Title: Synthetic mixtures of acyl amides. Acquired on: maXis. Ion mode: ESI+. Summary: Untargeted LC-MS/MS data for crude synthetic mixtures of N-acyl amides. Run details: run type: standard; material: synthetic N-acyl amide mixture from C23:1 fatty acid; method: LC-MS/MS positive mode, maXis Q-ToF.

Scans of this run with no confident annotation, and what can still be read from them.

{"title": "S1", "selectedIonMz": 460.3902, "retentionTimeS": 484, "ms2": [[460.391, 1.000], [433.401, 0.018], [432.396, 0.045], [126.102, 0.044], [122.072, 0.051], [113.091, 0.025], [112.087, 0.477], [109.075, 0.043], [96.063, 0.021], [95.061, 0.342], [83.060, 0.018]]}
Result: Best ion formula, uncertain: C28H50N3O2+. (p = 0.54).
Peak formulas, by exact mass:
  m/z 460.391 C28H50N3O2+ precursor
  m/z 432.396 C27H50N3O+ (CO lost)
  m/z 122.072 C6H8N3+
  m/z 112.087 C5H10N3+
  m/z 109.075 C6H9N2+
  m/z 95.061 C5H7N2+

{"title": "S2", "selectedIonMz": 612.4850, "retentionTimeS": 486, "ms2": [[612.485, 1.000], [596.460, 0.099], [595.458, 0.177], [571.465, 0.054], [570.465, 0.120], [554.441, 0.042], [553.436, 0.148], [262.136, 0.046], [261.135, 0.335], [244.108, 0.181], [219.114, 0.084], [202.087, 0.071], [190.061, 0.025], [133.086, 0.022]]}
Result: Losses from the precursor: NH3 to 595.458. Low-mass fragments fit 133.086 C6H13O3+. Formula: undetermined. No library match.

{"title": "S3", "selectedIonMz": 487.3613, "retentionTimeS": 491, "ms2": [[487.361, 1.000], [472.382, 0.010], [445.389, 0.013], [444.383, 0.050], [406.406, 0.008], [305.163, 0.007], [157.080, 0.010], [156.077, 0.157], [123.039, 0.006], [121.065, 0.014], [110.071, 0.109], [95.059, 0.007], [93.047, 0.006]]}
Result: Low-mass fragments fit 156.077 C6H10N3O2+, 121.065 C8H9O+, 110.071 C5H8N3+. Possible markers: 110.071 (histidine immonium). Formula: undetermined. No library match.

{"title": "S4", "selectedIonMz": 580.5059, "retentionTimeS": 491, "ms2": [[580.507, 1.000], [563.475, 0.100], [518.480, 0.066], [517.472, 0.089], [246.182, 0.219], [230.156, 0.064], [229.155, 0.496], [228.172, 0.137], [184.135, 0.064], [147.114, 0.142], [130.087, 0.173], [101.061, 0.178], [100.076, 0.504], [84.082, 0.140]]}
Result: Best ion formula, uncertain: C34H66N3O4+. (p = 0.89).
Peak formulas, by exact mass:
  m/z 580.507 C34H66N3O4+ precursor
  m/z 518.480 C33H62N2O2+•
  m/z 246.182 C11H24N3O3+
  m/z 229.155 C11H21N2O3+
  m/z 147.114 C6H15N2O2+
  m/z 130.087 C6H12NO2+
  m/z 101.061 C5H9O2+
  m/z 100.076 C5H10NO+
  m/z 84.082 C5H10N+

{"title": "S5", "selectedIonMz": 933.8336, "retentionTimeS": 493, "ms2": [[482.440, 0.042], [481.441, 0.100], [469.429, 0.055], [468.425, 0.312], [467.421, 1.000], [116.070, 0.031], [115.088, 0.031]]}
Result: Ion C56H109N4O6+, likely [2M+H]+ of C28H54N2O3; structure open. Class: Carboxylic acids and derivatives. This ion alone may not settle the call. (p = 0.82).
Peak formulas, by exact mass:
  m/z 481.441 C34H57O+
  m/z 467.421 C28H55N2O3+

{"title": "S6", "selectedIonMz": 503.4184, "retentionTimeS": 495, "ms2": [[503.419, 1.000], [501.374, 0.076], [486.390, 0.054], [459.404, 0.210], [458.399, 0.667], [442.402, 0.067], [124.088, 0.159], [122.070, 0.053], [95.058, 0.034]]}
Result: Ion C29H56N2NaO3+, likely [M+Na]+ of C29H56N2O3; structure open. Class: Carboxylic acids and derivatives. (p = 0.72).
Peak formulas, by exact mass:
  m/z 503.419 C29H56N2NaO3+ precursor
  m/z 458.399 C28H53NNaO2+ (CH3NO lost)
  m/z 442.402 C28H53NNaO+ (CH3NO2 lost)
  m/z 95.058 C3H8N2Na+

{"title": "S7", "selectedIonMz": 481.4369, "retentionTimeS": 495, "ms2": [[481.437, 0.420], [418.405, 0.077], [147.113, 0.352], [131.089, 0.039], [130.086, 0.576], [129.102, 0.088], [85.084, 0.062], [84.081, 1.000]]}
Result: Ion C29H57N2O3+, likely [M+H]+ of C29H56N2O3; structure open. (p = 0.99).
Peak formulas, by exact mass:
  m/z 481.437 C29H57N2O3+ precursor
  m/z 418.405 C28H52NO+ (CH5NO2 lost)
  m/z 147.113 C6H15N2O2+
  m/z 130.086 C6H12NO2+
  m/z 129.102 C6H13N2O+
  m/z 84.081 C5H10N+

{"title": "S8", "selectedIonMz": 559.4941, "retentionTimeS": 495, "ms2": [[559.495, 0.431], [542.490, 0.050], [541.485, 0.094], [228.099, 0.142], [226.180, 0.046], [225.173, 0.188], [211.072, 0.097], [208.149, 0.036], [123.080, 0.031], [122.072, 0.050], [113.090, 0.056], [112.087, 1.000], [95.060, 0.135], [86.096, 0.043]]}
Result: Low-mass fragments fit 112.087 C5H10N3+, 95.060 C5H7N2+. Candidate ion formulas, none certain: C34H63N4O2+ (score 0.09, explains 57%). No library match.

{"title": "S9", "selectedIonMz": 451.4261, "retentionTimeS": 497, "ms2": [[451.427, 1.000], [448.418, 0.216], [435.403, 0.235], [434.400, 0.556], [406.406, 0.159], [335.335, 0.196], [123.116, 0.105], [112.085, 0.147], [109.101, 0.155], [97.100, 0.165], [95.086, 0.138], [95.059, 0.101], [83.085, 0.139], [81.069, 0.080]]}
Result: Best ion formula, uncertain: C28H55N2O2+.

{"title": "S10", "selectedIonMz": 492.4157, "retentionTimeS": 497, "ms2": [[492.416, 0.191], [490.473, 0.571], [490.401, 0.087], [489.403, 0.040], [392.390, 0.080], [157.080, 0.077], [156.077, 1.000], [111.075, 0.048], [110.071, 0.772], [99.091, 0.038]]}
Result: Likely CCCCCCCCCCCCCCCCCCCCCCC(=O)NC(Cc1ncc[nH]1)C(=O)O or a close isomer (C29H53N3O3, [M+H]+). Class: Carboxylic acids and derivatives. (p = 0.88).
Chance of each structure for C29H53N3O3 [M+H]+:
  CCCCCCCCCCCCCCCCCCCCCCC(=O)NC(Cc1ncc[nH]1)C(=O)O 0.35
  3-(1H-imidazol-5-yl)-2-(tricosanoylamino)propanoic acid, CCCCCCCCCCCCCCCCCCCCCCC(=O)NC(Cc1cnc[nH]1)C(=O)O (in silico) 0.04
  none of these 0.61
Peak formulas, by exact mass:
  m/z 492.416 C29H54N3O3+ precursor
  m/z 392.390 C26H50NO+
  m/z 156.077 C6H10N3O2+
  m/z 110.071 C5H8N3+

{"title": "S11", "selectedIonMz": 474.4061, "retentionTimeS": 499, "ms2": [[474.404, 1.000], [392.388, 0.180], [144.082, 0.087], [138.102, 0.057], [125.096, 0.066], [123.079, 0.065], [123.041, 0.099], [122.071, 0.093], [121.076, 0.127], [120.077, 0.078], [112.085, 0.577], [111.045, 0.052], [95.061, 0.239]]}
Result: Composition C29H52N3O2+; not identified further. This ion alone may not settle the call.

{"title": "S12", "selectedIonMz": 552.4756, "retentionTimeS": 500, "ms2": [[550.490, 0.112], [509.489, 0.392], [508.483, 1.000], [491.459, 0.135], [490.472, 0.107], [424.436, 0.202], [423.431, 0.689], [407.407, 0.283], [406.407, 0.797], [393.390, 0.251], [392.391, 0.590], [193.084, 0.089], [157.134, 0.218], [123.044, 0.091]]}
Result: Low-mass fragments fit 157.134 C8H17N2O+, 123.044 C7H7O2+. Formula: undetermined. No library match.

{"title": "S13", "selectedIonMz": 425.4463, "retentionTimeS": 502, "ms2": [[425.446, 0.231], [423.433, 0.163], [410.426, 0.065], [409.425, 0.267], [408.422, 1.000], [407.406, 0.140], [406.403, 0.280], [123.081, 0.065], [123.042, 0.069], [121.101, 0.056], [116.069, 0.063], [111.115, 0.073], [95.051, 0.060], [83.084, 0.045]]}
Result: [M+H]+ of C27H56N2O; a weak lead is 9-amino-N-octadecylnonanamide, CCCCCCCCCCCCCCCCCCNC(=O)CCCCCCCCN or something close to it. (p = 0.51).
Peak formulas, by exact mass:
  m/z 425.446 C27H57N2O+ precursor
  m/z 408.422 C27H54NO+ (NH3 lost)
  m/z 123.081 C8H11O+
  m/z 121.101 C9H13+

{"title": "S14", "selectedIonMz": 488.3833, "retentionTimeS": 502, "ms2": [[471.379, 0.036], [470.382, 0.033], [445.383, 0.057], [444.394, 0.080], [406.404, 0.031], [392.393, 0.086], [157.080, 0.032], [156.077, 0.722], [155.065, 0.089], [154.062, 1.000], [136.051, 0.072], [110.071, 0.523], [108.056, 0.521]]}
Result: Low-mass fragments fit 156.077 C6H10N3O2+, 110.071 C5H8N3+, 108.056 C5H6N3+. Possible markers: 110.071 (histidine immonium). Formula: undetermined. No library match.

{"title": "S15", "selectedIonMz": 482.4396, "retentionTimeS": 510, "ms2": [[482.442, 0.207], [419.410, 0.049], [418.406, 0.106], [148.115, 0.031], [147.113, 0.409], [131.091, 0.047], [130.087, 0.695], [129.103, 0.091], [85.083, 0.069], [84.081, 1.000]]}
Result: Low-mass fragments fit 147.113 C6H15N2O2+, 130.087 C6H12NO2+, 129.103 C6H13N2O+, 84.081 C5H10N+. Possible markers: 84.081 (lysine or pipecolate immonium). Formula: undetermined. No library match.

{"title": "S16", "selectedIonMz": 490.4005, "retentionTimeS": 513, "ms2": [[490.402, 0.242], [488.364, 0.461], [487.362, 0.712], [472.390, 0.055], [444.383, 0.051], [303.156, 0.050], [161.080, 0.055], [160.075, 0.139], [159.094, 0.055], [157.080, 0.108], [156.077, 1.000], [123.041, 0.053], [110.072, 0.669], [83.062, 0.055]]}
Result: Low-mass fragments fit 156.077 C6H10N3O2+, 110.072 C5H8N3+. Possible markers: 110.072 (histidine immonium). Formula: undetermined. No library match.

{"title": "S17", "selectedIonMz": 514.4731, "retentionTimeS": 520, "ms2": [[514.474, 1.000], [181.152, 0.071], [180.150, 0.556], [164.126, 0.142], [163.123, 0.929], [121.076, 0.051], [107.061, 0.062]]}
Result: Best ion formula, uncertain: C33H60N3O+. (p = 0.70).
Peak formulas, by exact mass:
  m/z 514.474 C33H60N3O+ precursor
  m/z 180.150 C10H18N3+
  m/z 163.123 C10H15N2+
  m/z 121.076 C7H9N2+
  m/z 107.061 C6H7N2+

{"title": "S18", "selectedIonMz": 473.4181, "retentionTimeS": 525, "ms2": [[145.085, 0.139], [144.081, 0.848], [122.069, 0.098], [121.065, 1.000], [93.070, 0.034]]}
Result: Low-mass fragments fit 144.081 C10H10N+, 121.065 C8H9O+. Formula: undetermined. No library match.

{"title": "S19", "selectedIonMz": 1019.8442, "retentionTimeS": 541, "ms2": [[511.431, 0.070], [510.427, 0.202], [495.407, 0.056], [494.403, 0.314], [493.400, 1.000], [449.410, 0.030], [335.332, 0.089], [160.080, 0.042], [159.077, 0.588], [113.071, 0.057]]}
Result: Low-mass fragments fit 159.077 C6H11N2O3+, 113.071 C5H9N2O+. Formula: undetermined. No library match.

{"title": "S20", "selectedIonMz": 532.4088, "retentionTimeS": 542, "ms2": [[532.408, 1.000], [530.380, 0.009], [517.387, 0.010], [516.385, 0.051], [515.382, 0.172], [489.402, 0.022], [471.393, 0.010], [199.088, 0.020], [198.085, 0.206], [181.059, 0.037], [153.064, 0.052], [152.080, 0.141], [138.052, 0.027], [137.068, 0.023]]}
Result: Tentatively the lipid FA 23:1 amide of citrulline (C29H55N3O4, [M+Na]+). (p = 0.67).
Peak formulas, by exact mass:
  m/z 532.408 C29H55N3NaO4+ precursor
  m/z 515.382 C29H52N2NaO4+ (NH3 lost)
  m/z 489.402 C28H54N2NaO3+ (HNCO lost)
  m/z 471.393 C28H52N2NaO2+ (CH3NO2 lost)
  m/z 198.085 C6H13N3NaO3+
  m/z 181.059 C6H10N2NaO3+
  m/z 153.064 C5H10N2NaO2+
  m/z 152.080 C5H11N3NaO+
  m/z 138.052 C5H9NNaO2+
  m/z 137.068 C5H10N2NaO+

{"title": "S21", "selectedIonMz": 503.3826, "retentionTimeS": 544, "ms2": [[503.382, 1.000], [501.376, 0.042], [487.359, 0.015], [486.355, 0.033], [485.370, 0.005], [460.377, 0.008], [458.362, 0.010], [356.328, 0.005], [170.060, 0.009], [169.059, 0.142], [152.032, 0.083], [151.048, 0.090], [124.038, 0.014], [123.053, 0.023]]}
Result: Tentatively the lipid FA 23:1 amide of glutamine (C28H52N2O4, [M+Na]+). (p = 0.70).
Peak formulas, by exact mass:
  m/z 486.355 C28H49NNaO4+ (NH3 lost)
  m/z 460.377 C27H51NNaO3+ (HNCO lost)
  m/z 458.362 C27H49NNaO3+ (CH3NO lost)
  m/z 169.059 C5H10N2NaO3+
  m/z 152.032 C5H7NNaO3+
  m/z 151.048 C5H8N2NaO2+
  m/z 124.038 C4H7NNaO2+
  m/z 123.053 C4H8N2NaO+

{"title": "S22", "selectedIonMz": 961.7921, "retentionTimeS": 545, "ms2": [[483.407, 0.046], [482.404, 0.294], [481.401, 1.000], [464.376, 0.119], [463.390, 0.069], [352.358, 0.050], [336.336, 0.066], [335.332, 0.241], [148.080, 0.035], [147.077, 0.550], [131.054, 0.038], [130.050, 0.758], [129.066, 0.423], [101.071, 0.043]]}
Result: Tentatively the lipid FA 23:1 amide of glutamine (C28H52N2O4, [2M+H]+). This ion alone may not settle the call. (p = 0.54).
Peak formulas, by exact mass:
  m/z 481.401 C28H53N2O4+
  m/z 464.376 C28H50NO4+
  m/z 463.390 C28H51N2O3+
  m/z 352.358 C23H46NO+
  m/z 335.332 C23H43O+
  m/z 147.077 C5H11N2O3+
  m/z 130.050 C5H8NO3+
  m/z 129.066 C5H9N2O2+
  m/z 101.071 C4H9N2O+

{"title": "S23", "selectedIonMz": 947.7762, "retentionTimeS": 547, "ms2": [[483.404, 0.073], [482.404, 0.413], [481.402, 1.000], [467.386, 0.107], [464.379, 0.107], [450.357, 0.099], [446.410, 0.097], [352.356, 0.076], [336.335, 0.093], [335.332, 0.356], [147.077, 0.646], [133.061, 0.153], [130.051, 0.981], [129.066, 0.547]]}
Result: Low-mass fragments fit 147.077 C5H11N2O3+, 130.051 C5H8NO3+, 129.066 C5H9N2O2+. Formula: undetermined. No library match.

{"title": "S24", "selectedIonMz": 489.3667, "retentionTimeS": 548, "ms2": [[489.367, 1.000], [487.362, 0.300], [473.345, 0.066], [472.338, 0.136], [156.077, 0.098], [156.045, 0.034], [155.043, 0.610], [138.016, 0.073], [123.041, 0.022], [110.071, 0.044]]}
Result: Tentatively the lipid FA 23:1 amide of asparagine (C27H50N2O4, [M+Na]+). This ion alone may not settle the call. (p = 0.67).
Peak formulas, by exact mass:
  m/z 155.043 C4H8N2NaO3+
  m/z 138.016 C4H5NNaO3+

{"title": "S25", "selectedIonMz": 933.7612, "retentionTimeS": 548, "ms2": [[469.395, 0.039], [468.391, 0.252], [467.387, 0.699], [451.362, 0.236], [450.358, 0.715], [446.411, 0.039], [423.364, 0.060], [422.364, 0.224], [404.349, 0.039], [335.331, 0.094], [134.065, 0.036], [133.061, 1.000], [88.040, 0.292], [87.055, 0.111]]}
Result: Tentatively the lipid FA 23:1 amide of asparagine (C27H50N2O4, [2M+H]+). This ion alone may not settle the call. (p = 0.50).
Peak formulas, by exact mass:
  m/z 467.387 C27H51N2O4+
  m/z 450.358 C27H48NO4+
  m/z 423.364 C30H47O+
  m/z 422.364 C26H48NO3+
  m/z 335.331 C23H43O+
  m/z 133.061 C4H9N2O3+
  m/z 88.040 C3H6NO2+
  m/z 87.055 C3H7N2O+

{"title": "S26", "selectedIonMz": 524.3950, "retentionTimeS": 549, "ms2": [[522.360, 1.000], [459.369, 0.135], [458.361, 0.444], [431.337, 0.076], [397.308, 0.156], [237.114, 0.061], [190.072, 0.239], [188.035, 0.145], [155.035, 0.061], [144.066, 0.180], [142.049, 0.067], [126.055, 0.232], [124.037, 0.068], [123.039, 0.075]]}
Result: Low-mass fragments fit 144.066 C6H10NO3+. Formula: undetermined. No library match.

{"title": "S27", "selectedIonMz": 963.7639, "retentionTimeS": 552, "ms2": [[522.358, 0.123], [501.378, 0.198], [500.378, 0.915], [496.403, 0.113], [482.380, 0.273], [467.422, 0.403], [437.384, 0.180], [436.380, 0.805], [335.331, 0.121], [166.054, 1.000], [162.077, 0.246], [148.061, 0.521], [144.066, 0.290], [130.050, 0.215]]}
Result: Best ion formula, uncertain: C56H103N2O10+. This ion alone may not settle the call. (p = 0.65).
Peak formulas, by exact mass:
  m/z 501.378 C28H53O7+
  m/z 500.378 C34H48N2O+•
  m/z 496.403 C32H52N2O2+•
  m/z 482.380 C35H48N+
  m/z 467.422 C28H55N2O3+
  m/z 436.380 C27H50NO3+
  m/z 335.331 C23H43O+
  m/z 162.077 C6H12NO4+
  m/z 148.061 C5H10NO4+
  m/z 144.066 C6H10NO3+
  m/z 130.050 C5H8NO3+

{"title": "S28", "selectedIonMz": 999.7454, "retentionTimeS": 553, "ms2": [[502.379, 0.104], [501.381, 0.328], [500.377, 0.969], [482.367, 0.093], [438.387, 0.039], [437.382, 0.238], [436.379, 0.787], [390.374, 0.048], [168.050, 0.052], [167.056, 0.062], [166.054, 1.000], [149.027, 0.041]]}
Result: Best ion formula, uncertain: C56H107N2O8S2+. This ion alone may not settle the call. (p = 0.62).
Peak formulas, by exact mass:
  m/z 502.379 C30H50N2O4+•
  m/z 500.377 C28H54NO4S+
  m/z 482.367 C28H52NO3S+
  m/z 436.379 C27H50NO3+
  m/z 390.374 C26H48NO+
  m/z 168.050 C4H10NO6+
  m/z 166.054 C5H12NO3S+
  m/z 149.027 C5H9O3S+

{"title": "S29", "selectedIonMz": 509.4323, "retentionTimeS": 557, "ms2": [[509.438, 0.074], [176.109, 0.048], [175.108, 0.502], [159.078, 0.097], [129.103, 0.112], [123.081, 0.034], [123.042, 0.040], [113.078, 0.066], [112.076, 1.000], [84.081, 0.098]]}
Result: Best ion formula, uncertain: C30H57N2O4+. (p = 0.80).
Peak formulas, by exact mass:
  m/z 175.108 C7H15N2O3+
  m/z 129.103 C6H13N2O+
  m/z 112.076 C6H10NO+
  m/z 84.081 C5H10N+
